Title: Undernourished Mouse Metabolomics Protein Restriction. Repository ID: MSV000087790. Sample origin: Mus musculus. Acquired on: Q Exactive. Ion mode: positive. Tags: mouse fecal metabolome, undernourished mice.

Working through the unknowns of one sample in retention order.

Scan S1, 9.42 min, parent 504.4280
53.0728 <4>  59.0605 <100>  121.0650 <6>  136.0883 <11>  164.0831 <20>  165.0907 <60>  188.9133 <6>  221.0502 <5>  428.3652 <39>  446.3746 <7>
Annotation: By mass alone: 121.0650 C8H9O+, 59.0605 C2H7N2+. Formula: undetermined. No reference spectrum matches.

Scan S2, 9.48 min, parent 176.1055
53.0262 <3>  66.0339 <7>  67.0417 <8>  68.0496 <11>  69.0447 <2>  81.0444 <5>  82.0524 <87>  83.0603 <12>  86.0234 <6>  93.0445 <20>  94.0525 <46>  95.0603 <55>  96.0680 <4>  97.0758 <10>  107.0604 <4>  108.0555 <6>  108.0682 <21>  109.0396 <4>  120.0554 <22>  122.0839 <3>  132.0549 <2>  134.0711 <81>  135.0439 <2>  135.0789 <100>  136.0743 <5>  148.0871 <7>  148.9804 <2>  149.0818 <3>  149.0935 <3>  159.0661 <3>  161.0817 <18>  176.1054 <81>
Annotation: By mass alone: 161.0817 C8H9N4+, 148.0871 C8H10N3+, 134.0711 C7H8N3+, 120.0554 C6H6N3+, 108.0555 C5H6N3+, 68.0496 C4H6N+, 66.0339 C4H4N+. Formula: undetermined. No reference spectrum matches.

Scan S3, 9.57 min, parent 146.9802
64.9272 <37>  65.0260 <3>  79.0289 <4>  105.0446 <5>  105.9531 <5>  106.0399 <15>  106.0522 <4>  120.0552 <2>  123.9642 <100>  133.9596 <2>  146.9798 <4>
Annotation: Probably not a sample metabolite as such: magnesium adduct ion, MgC2H4N2O2Cl+. Confidence 0.69.

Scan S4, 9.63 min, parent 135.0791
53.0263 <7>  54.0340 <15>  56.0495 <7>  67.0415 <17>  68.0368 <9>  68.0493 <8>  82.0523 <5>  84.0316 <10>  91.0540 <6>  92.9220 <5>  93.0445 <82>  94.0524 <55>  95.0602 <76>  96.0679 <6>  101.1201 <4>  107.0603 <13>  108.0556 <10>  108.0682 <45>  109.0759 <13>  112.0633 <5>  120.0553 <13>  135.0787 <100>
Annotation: Precursor loses HCN to 108.0682. By mass alone: 120.0553 C6H6N3+, 108.0556 C5H6N3+, 107.0603 C6H7N2+, 95.0602 C5H7N2+, 93.0445 C5H5N2+, 91.0540 C7H7+, 68.0493 C4H6N+. Formula: undetermined. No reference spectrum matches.

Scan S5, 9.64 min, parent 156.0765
56.0497 <2>  58.0653 <10>[C3H8N+]  69.0447 <20>[C3H5N2+]  70.0650 <4>[C4H8N+]  72.0807 <4>[C4H10N+]  97.0760 <4>[C5H9N2+]  98.0473 <3>  98.0964 <16>  110.0712 <100>[C5H8N3+]  111.0916 <3>  112.0868 <5>[C5H10N3+]  113.0705 <3>  113.1070 <3>  114.1025 <5>  115.1061 <2>  138.1025 <3>  139.1228 <3>  156.0802 <3>
Annotation: Tentatively histidine, NC(Cc1c[nH]cn1)C(=O)O (C6H9N3O2, [M+H]+). Confidence 0.62.
Candidates for C6H9N3O2 [M+H]+, with the chance of each: histidine, NC(Cc1c[nH]cn1)C(=O)O 0.62 | none of these 0.38

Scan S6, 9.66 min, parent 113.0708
54.0340 <13>[C3H4N+]  55.0543 <2>  56.0497 <8>[C3H6N+]  58.0653 <11>[C3H8N+]  59.0605 <3>  68.0493 <2>  69.0446 <6>[C3H5N2+]  70.0650 <59>[C4H8N+]  71.0603 <8>[C3H7N2+]  71.0684 <3>  72.0441 <5>[C3H6NO+]  72.0806 <11>  79.0540 <3>  81.0446 <2>  82.0651 <3>  83.0602 <100>[C4H7N2+]  85.0759 <5>[C4H9N2+]  95.0602 <7>[C5H7N2+]  96.0806 <70>  113.0708 <34>[C5H9N2O+ (precursor)]
Annotation: C5H9N2O+; most likely C5H8N2O as [M+H]+. No structure assigned. Confidence 0.75.

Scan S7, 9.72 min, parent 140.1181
54.0341 <2>  56.0497 <7>[C3H6N+]  57.0449 <6>[C2H5N2+]  58.0289 <21>  58.0653 <16>[C3H8N+]  59.0604 <3>  68.0493 <4>[C4H6N+]  70.0650 <4>  71.0603 <12>[C3H7N2+]  72.0444 <4>  72.0807 <2>  81.0446 <7>[C4H5N2+]  82.0651 <5>[C5H8N+]  83.0602 <6>[C4H7N2+]  95.0602 <8>[C5H7N2+]  96.0807 <2>  97.0758 <8>[C5H9N2+]  98.0711 <100>[C4H8N3+]  98.0962 <2>  99.0552 <14>  99.0739 <4>  99.0915 <5>[C5H11N2+]  108.0680 <5>  116.9718 <3>  122.0711 <37>  123.0916 <8>[C7H11N2+]  140.1176 <17>[C7H14N3+ (precursor)]
Annotation: C7H14N3+; most likely C7H13N3 as [M+H]+. No structure assigned. Confidence 0.88.

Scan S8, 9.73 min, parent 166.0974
56.0499 <3>  58.9161 <3>  66.0337 <5>[C4H4N+]  67.0290 <6>[C3H3N2+]  70.0650 <6>[C4H8N+]  82.0650 <3>  83.0603 <12>[C4H7N2+]  84.0806 <5>[C5H10N+]  89.9244 <3>  103.9267 <3>  107.0603 <12>[C6H7N2+]  107.9595 <3>  111.0917 <6>[C6H11N2+]  120.0806 <22>  123.0912 <7>[C7H11N2+]  124.0868 <100>[C6H10N3+]  125.0820 <66>  125.1068 <3>  148.0865 <7>[C8H10N3+]  149.0816 <11>  149.1072 <4>  157.0628 <3>  166.0971 <37>[C8H12N3O+ (precursor)]
Annotation: C8H12N3O+; most likely C8H11N3O as [M+H]+. No structure assigned. Confidence 0.85.
Candidates for C8H11N3O [M+H]+, with the chance of each: N-(2,5-dimethylpyrimidin-4-yl)acetamide, CC(=O)Nc1nc(C)ncc1C (in silico) 0.09 | CC(=O)Nc1cnc(C)nc1C (in silico) 0.04 | CC(=O)Nc1nc(C)cnc1C (in silico) 0.04 | none of these 0.83

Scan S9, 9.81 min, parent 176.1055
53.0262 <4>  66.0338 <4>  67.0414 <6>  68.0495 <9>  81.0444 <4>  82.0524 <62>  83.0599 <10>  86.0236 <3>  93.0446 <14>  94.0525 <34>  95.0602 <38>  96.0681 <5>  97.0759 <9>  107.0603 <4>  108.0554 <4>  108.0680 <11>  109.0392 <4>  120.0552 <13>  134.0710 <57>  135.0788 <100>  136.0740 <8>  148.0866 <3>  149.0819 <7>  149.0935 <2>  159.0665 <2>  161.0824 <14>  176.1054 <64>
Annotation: By mass alone: 161.0824 C8H9N4+, 149.0819 C7H9N4+, 134.0710 C7H8N3+, 120.0552 C6H6N3+, 68.0495 C4H6N+. Formula: undetermined. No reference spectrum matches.

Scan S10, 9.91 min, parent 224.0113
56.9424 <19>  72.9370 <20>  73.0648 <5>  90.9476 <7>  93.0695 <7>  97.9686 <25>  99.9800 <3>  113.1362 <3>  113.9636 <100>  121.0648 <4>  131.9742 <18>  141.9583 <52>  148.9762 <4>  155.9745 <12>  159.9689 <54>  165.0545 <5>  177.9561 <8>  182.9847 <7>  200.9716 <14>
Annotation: Reads as inorganic or metal-containing ion. Confidence 0.80.

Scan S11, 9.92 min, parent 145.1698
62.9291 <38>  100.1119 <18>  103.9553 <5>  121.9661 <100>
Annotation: C8H21N2+; most likely C8H20N2 as [M+H]+. No structure assigned. Much of the strong signal is not assigned to this ion.

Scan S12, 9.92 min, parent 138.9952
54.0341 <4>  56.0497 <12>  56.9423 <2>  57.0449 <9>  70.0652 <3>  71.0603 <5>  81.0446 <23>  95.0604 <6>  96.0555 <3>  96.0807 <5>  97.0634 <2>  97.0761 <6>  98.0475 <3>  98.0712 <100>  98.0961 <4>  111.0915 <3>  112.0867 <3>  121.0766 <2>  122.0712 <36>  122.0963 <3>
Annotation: Reads as inorganic or metal-containing ion. This scan alone may not settle the call. Confidence 0.77.

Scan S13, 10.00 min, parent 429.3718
55.0542 <8>[C4H7+]  57.0702 <10>[C4H9+]  69.0699 <17>[C5H9+]  71.0854 <10>[C5H11+]  78.0568 <6>  81.0697 <32>[C6H9+]  83.0852 <7>[C6H11+]  83.9863 <6>  93.0698 <12>[C7H9+]  95.0853 <30>[C7H11+]  105.0693 <9>[C8H9+]  107.0486 <8>[C7H7O+]  107.0853 <14>[C8H11+]  109.1008 <14>[C8H13+]  121.0643 <6>[C8H9O+]  121.1009 <10>[C9H13+]  123.1161 <7>[C9H15+]  142.1443 <6>  145.1005 <9>[C11H13+]  147.1168 <12>[C11H15+]  175.1113 <11>[C12H15O+]  189.1041 <6>  253.1997 <7>  274.6964 <6>  400.7422 <8>  429.3708 <100>[C29H49O2+ (precursor)]
Annotation: C29H49O2+; most likely C29H48O2 as [M+H]+. No structure assigned. Confidence 0.82.
Candidates for C29H48O2 [M+H]+, with the chance of each: CCC(CCC(C)C1CCC2C3C(=O)C=C4CC(O)CCC4(C)C3CCC12C)C(C)C 0.25 | Stigmastane-3,6-dione, CCC(CCC(C)C1CCC2C3CC(=O)C4CC(=O)CCC4(C)C3CCC12C)C(C)C 0.16 | CCC(CCC(C)C1CCC2C3C(C=O)=C4CC(O)CCC4(C)C3CCC12C)C(C)C 0.10 | CC(=O)OC1CCC2(C)C(CC=C3C2CCC2(C)C3CCC2C(C)CCCC(C)C)C1 0.05 | CCC(CCC(C)C1CCC2C3C(=O)C(=O)C4CCCCC4(C)C3CCC12C)C(C)C 0.05 | none of these 0.39
